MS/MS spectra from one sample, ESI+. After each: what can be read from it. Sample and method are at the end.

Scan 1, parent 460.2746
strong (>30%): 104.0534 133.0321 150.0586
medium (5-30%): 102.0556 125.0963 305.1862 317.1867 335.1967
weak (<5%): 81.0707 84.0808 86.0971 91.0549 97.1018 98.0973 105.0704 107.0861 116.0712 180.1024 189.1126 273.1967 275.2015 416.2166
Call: Best ion formula, uncertain: C23H42NO6S+. A better scan would help confirm this. Observed at 286 s.
Assigned peaks: 86.0971 C5H12N+; 97.1018 C7H13+; 102.0556 C4H8NO2+; 104.0534 C4H10NS+; 107.0861 C8H11+; 125.0963 C8H13O+; 133.0321 C5H9O2S+; 150.0586 C5H12NO2S+; 189.1126 C9H17O4+

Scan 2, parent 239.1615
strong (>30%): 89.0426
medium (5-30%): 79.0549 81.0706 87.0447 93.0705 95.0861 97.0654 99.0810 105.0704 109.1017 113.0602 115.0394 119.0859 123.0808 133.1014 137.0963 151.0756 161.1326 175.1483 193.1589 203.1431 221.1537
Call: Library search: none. Formula: undetermined. Low-mass fragments fit 99.0810 C6H11O+, 87.0447 C4H7O2+. Observed at 284 s.

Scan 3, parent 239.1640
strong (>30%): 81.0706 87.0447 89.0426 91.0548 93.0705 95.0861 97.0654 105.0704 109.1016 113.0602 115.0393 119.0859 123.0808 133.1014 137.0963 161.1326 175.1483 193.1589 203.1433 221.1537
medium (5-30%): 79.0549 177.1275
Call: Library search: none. Formula: undetermined. Precursor loses H2O to 221.1537, 2 H2O to 203.1433, CH2O2 to 193.1589, CH2O2 + H2O to 175.1483. Low-mass fragments fit 161.1326 C12H17+, 133.1014 C10H13+, 123.0808 C8H11O+, 119.0859 C9H11+, 115.0393 C5H7O3+, 113.0602 C6H9O2+, 109.1016 C8H13+, 105.0704 C8H9+, 97.0654 C6H9O+, 95.0861 C7H11+, 93.0705 C7H9+, 91.0548 C7H7+, 87.0447 C4H7O2+, 81.0706 C6H9+, 79.0549 C6H7+. Observed at 287 s.

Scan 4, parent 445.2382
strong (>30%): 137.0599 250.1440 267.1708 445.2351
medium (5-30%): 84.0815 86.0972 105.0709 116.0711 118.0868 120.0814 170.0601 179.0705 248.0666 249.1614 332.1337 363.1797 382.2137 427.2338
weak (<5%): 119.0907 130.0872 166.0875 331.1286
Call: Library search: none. Candidate ion formulas, none certain: C21H37N2O6S+ (score 0.08, explains 84%). Low-mass fragments fit 120.0814 C8H10N+, 118.0868 C5H12NO2+, 116.0711 C5H10NO2+, 105.0709 C8H9+, 86.0972 C5H12N+, 84.0815 C5H10N+. Observed at 283 s.

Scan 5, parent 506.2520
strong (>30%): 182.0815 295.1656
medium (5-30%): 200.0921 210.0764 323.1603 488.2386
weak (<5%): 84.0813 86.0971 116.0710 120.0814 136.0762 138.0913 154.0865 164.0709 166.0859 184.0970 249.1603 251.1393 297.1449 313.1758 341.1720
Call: Likely formula C25H35N3O8 ([M+H]+, ion C25H36N3O8+). Observed at 283 s.
Assigned peaks: 86.0971 C5H12N+; 154.0865 C8H12NO2+; 182.0815 C9H12NO3+; 200.0921 C9H14NO4+; 210.0764 C10H12NO4+; 295.1656 C15H23N2O4+; 323.1603 C16H23N2O5+; 488.2386 C25H34N3O7+ loss of H2O

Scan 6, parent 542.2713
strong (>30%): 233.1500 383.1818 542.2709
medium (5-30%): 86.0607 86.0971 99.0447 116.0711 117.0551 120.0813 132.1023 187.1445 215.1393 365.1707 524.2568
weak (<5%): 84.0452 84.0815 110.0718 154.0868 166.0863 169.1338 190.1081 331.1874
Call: Likely formula C25H39N3O10 ([M+H]+, ion C25H40N3O10+). Observed at 280 s.
Assigned peaks: 84.0815 C5H10N+; 86.0607 C4H8NO+; 86.0971 C5H12N+; 99.0447 C5H7O2+; 116.0711 C5H10NO2+; 117.0551 C5H9O3+; 120.0813 C8H10N+; 132.1023 C6H14NO2+; 166.0863 C9H12NO2+; 187.1445 C9H19N2O2+; 190.1081 C8H16NO4+; 215.1393 C10H19N2O3+; 233.1500 C10H21N2O4+; 365.1707 C18H25N2O6+; 383.1818 C18H27N2O7+; 542.2709 precursor

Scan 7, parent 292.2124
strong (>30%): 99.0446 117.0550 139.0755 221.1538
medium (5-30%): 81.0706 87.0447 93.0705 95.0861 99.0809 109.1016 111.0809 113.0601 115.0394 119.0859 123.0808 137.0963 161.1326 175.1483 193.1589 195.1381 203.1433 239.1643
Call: Tentatively the lipid FA 14:1;O3 (C14H26O5, [M+NH4]+). Observed at 285 s.
Assigned peaks: 81.0706 C6H9+; 87.0447 C4H7O2+; 93.0705 C7H9+; 95.0861 C7H11+; 99.0446 C5H7O2+; 99.0809 C6H11O+; 109.1016 C8H13+; 111.0809 C7H11O+; 113.0601 C6H9O2+; 115.0394 C5H7O3+; 117.0550 C5H9O3+; 119.0859 C9H11+; 123.0808 C8H11O+; 137.0963 C9H13O+; 139.0755 C8H11O2+; 161.1326 C12H17+; 175.1483 C13H19+; 193.1589 C13H21O+ loss of CH9NO4; 195.1381 C12H19O2+ loss of C2H11NO3; 203.1433 C14H19O+ loss of H11NO4; 221.1538 C14H21O2+ loss of H9NO3; 239.1643 C14H23O3+ loss of 2 H2O + NH3

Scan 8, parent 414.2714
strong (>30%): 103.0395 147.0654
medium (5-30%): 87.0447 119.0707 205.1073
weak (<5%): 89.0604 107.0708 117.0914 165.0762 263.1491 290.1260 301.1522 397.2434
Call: Best ion formula, uncertain: C18H40NO9+. Observed at 288 s.
Assigned peaks: 87.0447 C4H7O2+; 103.0395 C4H7O3+; 107.0708 C4H11O3+; 119.0707 C5H11O3+; 147.0654 C6H11O4+; 205.1073 C9H17O5+

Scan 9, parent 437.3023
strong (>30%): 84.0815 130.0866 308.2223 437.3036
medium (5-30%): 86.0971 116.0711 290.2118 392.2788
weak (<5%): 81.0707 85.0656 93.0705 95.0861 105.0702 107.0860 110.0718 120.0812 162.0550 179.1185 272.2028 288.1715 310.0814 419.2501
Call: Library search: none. Candidate ion formulas, none certain: C24H41N2O5+ (score 0.35, explains 92%). Low-mass fragments fit 130.0866 C6H12NO2+, 116.0711 C5H10NO2+, 86.0971 C5H12N+, 84.0815 C5H10N+. Observed at 282 s.

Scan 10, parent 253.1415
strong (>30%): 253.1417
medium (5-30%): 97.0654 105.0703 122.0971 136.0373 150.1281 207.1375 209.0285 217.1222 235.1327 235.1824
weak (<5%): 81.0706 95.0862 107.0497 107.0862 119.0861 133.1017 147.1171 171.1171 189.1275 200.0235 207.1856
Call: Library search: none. Formula: undetermined. Precursor loses CH2O2 to 207.1375. Low-mass fragments fit 150.1281 C10H16N+, 122.0971 C8H12N+, 97.0654 C6H9O+, 95.0862 C7H11+, 81.0706 C6H9+. Observed at 281 s.

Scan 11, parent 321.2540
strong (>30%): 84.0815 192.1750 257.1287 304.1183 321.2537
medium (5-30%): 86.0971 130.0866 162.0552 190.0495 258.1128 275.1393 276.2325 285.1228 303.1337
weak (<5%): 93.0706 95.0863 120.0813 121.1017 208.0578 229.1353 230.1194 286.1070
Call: Best ion formula, uncertain: C19H33N2O2+. The call may need more than this one scan. Observed at 282 s.
Assigned peaks: 84.0815 C5H10N+; 86.0971 C5H12N+; 93.0706 C7H9+; 95.0863 C7H11+; 121.1017 C9H13+; 130.0866 C6H12NO2+; 162.0552 C9H8NO2+; 192.1750 C13H22N+; 276.2325 C18H30NO+ loss of CH3NO; 321.2537 precursor

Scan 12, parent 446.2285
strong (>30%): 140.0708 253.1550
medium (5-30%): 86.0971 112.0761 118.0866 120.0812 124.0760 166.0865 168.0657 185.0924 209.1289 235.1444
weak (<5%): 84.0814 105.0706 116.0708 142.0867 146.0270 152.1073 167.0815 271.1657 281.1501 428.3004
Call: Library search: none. Candidate ion formulas, none certain: C23H32N3O6+ (score 0.69, explains 98%). The first would be C23H31N3O6 as [M+H]+. Under C23H32N3O6+: main product ions: 281.1501 C14H21N2O4+, 253.1550 C13H21N2O3+, 235.1444 C13H19N2O2+, 209.1289 C11H17N2O2+, 185.0924 C8H13N2O3+, 168.0657 C8H10NO3+, 166.0865 C9H12NO2+, 140.0708 C7H10NO2+, 124.0760 C7H10NO+, 120.0812 C8H10N+, 118.0866 C5H12NO2+, 112.0761 C6H10NO+, 86.0971 C5H12N+. Observed at 285 s.

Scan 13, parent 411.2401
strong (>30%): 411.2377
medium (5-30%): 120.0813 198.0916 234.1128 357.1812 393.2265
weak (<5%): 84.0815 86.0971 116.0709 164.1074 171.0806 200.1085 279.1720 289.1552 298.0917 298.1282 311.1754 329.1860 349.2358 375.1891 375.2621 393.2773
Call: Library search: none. Formula: undetermined. Low-mass fragments fit 164.1074 C10H14NO+, 120.0813 C8H10N+, 116.0709 C5H10NO2+, 86.0971 C5H12N+, 84.0815 C5H10N+. Observed at 281 s.

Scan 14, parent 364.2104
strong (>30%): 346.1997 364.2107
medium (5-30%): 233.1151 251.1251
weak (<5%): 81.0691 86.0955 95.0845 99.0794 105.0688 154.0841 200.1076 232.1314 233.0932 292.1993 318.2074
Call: Likely formula C18H31NO5 ([M+Na]+, ion C18H31NNaO5+). Observed at 280 s.
Assigned peaks: 154.0841 C6H13NNaO2+; 233.1151 C12H18NaO3+; 251.1251 C12H20NaO4+; 346.1997 C18H29NNaO4+ loss of H2O; 364.2107 precursor

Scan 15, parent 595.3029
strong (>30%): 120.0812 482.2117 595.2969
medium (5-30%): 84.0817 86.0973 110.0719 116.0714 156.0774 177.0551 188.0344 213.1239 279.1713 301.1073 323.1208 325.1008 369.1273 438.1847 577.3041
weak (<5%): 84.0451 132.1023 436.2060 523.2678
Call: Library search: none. Formula: undetermined. Low-mass fragments fit 132.1023 C6H14NO2+, 120.0812 C8H10N+, 116.0714 C5H10NO2+, 86.0973 C5H12N+, 84.0817 C5H10N+, 84.0451 C4H6NO+. Observed at 279 s.

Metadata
Organism: Mus musculus
MS platform: Q Exactive
Preparation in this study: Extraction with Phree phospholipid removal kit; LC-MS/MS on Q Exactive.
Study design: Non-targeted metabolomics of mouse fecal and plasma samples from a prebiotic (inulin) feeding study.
Treatment: inulin prebiotic
Extract: Phree phospholipid removal kit
Material: feces
Data set: Plasma and Fecal Samples
Accession: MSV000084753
